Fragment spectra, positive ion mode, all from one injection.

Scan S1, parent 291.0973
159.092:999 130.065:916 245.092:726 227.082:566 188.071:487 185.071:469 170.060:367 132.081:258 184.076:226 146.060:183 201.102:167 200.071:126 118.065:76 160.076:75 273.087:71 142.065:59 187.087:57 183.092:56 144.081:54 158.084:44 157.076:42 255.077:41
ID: Tentatively Malonyltryptophan, O=C(O)CC(=O)NC(Cc1c[nH]c2ccccc12)C(=O)O (C14H14N2O5, [M+H]+). Likely class: Carboxylic acids and derivatives. Retention time: 14.0 min.
Fragment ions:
118.065: C8H8N+
130.065: C9H8N+
132.081: C9H10N+
142.065: C10H8N+
144.081: C10H10N+
146.060: C9H8NO+
157.076: C10H9N2+
159.092: C10H11N2+
160.076: C10H10NO+
170.060: C11H8NO+
183.092: C12H11N2+
184.076: C12H10NO+
185.071: C11H9N2O+
187.087: C11H11N2O+
188.071: C11H10NO2+
200.071: C12H10NO2+ (loss of C2H5NO3)
201.102: C12H13N2O+ (loss of C2H2O4)
227.082: C13H11N2O2+ (loss of CH2O2 + H2O)
245.092: C13H13N2O3+ (loss of CH2O2)
255.077: C14H11N2O3+ (loss of 2 H2O)
273.087: C14H13N2O4+ (loss of H2O)
Candidates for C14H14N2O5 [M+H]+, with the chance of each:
Malonyltryptophan, O=C(O)CC(=O)NC(Cc1c[nH]c2ccccc12)C(=O)O (52%)
other (48%)

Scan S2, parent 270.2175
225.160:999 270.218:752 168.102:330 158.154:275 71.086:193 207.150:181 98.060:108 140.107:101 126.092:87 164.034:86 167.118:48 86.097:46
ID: Likely formula C14H27N3O2 ([M+H]+, ion C14H28N3O2+). Retention time: 14.0 min.
Fragment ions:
71.086: C5H11+
86.097: C5H12N+
98.060: C5H8NO+
126.092: C7H12NO+
140.107: C8H14NO+
158.154: C9H20NO+
167.118: C9H15N2O+
168.102: C9H14NO2+
207.150: C12H19N2O+ (loss of C2H9NO)
225.160: C12H21N2O2+ (loss of C2H7N)
270.218: precursor

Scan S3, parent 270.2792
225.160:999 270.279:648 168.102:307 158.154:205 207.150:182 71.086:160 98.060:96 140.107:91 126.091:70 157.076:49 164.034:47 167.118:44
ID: Small ions: 158.154 C9H20NO+, 71.086 C5H11+. Retention time: 14.0 min.

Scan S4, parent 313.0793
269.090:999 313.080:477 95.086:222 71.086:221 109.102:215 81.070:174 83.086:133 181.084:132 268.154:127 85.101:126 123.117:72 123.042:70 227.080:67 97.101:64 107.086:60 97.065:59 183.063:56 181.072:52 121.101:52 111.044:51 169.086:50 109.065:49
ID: Tentatively Malonyltryptophan, O=C(O)CC(=O)NC(Cc1c[nH]c2ccccc12)C(=O)O (C14H14N2O5, [M+Na]+). Another ion of the same compound would help confirm this. Retention time: 14.1 min.
Fragment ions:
81.070: C6H9+
83.086: C6H11+
95.086: C7H11+
97.065: C6H9O+
107.086: C8H11+
109.065: C7H9O+
111.044: C6H7O2+
123.042: C5H8NaO2+
227.080: C11H12N2NaO2+ (loss of C3H2O3)
269.090: C13H14N2NaO3+ (loss of CO2)
313.080: precursor

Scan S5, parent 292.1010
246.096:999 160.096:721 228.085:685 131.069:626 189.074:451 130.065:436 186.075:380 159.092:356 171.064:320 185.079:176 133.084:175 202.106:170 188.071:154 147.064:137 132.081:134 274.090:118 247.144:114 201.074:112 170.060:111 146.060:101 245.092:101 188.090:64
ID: Composition C14H15N2O5+; not identified further. The selected precursor is its M+1 isotope peak. Retention time: 14.2 min.

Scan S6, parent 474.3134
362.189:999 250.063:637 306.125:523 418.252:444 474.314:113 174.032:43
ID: Best ion formula, uncertain: C28H45NO3P+. Retention time: 14.2 min.
Fragment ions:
174.032: C6H9NO3P+
250.063: C12H13NO3P+
306.125: C16H21NO3P+
362.189: C20H29NO3P+
418.252: C24H37NO3P+ (loss of C4H8)
474.314: precursor
Candidates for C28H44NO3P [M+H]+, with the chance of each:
CC(C)(C)c1ccc(OP(N)(=O)Oc2ccc(C(C)(C)C)cc2C(C)(C)C)c(C(C)(C)C)c1 (in silico) (18%)
other (82%)

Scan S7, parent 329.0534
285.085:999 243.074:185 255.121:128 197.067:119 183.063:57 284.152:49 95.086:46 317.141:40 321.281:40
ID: Best ion formula, uncertain: C14H14KN2O5+. Another ion of the same compound would help confirm this. Much of the strong signal is not assigned to this ion. Retention time: 14.2 min.

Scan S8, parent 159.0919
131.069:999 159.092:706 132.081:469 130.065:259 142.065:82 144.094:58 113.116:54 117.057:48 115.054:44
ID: Likely formula C10H10N2 ([M+H]+, ion C10H11N2+). Retention time: 14.2 min.

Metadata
Species: Solanum lycopersicum
Instrument: Q Exactive
Extract: methanol-water (1:1)
Material: Locular Tissue
Method: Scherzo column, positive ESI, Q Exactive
Title: Tomato Endophyte Positive Mode
Accession: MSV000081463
